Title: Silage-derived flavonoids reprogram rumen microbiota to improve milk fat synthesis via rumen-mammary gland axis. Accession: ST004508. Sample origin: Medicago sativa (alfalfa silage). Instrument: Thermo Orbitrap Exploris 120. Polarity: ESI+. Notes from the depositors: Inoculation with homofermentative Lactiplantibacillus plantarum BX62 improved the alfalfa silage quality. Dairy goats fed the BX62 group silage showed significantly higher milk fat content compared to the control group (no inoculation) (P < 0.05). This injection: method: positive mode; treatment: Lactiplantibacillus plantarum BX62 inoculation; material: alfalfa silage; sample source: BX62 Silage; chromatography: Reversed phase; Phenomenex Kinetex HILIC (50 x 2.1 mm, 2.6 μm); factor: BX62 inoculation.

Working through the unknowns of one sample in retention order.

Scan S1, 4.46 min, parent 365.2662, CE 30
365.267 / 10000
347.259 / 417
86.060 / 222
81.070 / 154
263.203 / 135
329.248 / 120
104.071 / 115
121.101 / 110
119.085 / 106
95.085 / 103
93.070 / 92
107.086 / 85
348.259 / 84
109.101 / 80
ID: Ion C20H38NaO4+, likely [M+Na]+ of C20H38O4; structure open. This ion alone may not settle the call.
Peak formulas, by exact mass: 365.267: C20H38NaO4+ (precursor); 121.101: C9H13+; 119.085: C9H11+; 109.101: C8H13+; 107.086: C8H11+; 95.085: C7H11+; 93.070: C7H9+; 81.070: C6H9+

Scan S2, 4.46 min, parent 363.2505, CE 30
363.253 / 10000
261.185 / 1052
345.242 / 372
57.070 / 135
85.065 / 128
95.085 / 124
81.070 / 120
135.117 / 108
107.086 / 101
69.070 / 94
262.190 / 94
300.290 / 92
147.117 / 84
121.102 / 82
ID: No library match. No formula scored well. Fragments with one fitting formula: 147.117 C11H15+, 135.117 C10H15+, 121.102 C9H13+, 107.086 C8H11+, 95.085 C7H11+, 85.065 C5H9O+, 81.070 C6H9+, 69.070 C5H9+, 57.070 C4H9+.

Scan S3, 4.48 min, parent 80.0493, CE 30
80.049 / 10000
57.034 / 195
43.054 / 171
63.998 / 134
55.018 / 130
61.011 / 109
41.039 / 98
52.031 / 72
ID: Ion formula probably C5H6N+.

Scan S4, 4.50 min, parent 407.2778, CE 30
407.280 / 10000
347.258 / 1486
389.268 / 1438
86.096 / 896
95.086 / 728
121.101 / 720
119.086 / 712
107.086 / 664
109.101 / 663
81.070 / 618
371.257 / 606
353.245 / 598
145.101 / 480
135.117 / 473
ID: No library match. No formula scored well. Losses from the precursor: H2O to 389.268, 2 H2O to 371.257, 3 H2O to 353.245. Fragments with one fitting formula: 145.101 C11H13+, 135.117 C10H15+, 121.101 C9H13+, 119.086 C9H11+, 109.101 C8H13+, 107.086 C8H11+, 95.086 C7H11+, 86.096 C5H12N+, 81.070 C6H9+. Commonly read as 86.096 (leucine or isoleucine immonium), though other structures fit.

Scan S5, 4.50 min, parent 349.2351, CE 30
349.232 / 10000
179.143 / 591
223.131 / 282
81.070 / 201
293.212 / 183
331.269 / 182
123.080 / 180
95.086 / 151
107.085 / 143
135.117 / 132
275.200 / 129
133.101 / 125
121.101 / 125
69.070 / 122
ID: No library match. No formula scored well. Fragments with one fitting formula: 135.117 C10H15+, 133.101 C10H13+, 123.080 C8H11O+, 121.101 C9H13+, 107.085 C8H11+, 95.086 C7H11+, 81.070 C6H9+, 69.070 C5H9+.

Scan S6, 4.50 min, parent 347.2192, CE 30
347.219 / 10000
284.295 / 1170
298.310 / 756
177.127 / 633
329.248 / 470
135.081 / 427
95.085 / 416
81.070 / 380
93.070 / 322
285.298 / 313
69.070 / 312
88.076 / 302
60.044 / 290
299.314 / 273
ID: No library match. No formula scored well. Fragments with one fitting formula: 135.081 C9H11O+, 95.085 C7H11+, 93.070 C7H9+, 88.076 C4H10NO+, 81.070 C6H9+, 69.070 C5H9+, 60.044 C2H6NO+.

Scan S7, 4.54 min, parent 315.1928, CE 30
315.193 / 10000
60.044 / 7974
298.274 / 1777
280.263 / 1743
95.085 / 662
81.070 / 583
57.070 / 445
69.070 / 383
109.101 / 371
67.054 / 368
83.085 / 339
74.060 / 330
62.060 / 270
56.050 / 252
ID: Composition C18H28NaO3+; not identified further. This ion alone may not settle the call.

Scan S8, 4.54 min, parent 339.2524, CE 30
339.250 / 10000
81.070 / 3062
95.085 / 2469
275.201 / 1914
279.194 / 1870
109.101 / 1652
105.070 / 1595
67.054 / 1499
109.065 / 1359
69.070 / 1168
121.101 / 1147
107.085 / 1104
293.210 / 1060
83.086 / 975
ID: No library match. No formula scored well. Losses from the precursor: C2H6O to 293.210. Fragments with one fitting formula: 121.101 C9H13+, 109.101 C8H13+, 109.065 C7H9O+, 107.085 C8H11+, 105.070 C8H9+, 95.085 C7H11+, 83.086 C6H11+, 81.070 C6H9+, 69.070 C5H9+, 67.054 C5H7+.
